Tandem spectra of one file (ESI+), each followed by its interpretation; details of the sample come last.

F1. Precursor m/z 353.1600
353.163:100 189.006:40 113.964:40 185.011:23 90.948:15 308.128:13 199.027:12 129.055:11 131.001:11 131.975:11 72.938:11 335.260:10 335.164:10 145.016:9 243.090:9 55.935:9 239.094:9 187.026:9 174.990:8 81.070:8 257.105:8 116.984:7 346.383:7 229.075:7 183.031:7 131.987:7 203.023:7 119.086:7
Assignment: Fragments with one fitting formula: 129.055 C6H9O3+, 119.086 C9H11+, 81.070 C6H9+. tR 403 s.

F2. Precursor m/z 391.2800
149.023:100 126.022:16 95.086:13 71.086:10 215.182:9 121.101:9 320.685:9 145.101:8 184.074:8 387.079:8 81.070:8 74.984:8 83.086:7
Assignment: Fragments with one fitting formula: 145.101 C11H13+, 121.101 C9H13+, 95.086 C7H11+, 83.086 C6H11+, 81.070 C6H9+, 71.086 C5H11+. tR 428 s.

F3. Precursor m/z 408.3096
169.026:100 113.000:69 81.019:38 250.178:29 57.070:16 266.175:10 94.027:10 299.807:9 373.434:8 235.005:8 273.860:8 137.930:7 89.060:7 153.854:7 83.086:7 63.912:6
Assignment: Fragments with one fitting formula: 89.060 C4H9O2+, 83.086 C6H11+, 57.070 C4H9+. tR 488 s.

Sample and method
Source: Mus musculus
Mass spectrometer: Q Exactive
Material: jejunum
Extract: methanol-water (1:1)
Method: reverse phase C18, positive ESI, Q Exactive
Project: ABX 3D Mouse Plates 1-16
MassIVE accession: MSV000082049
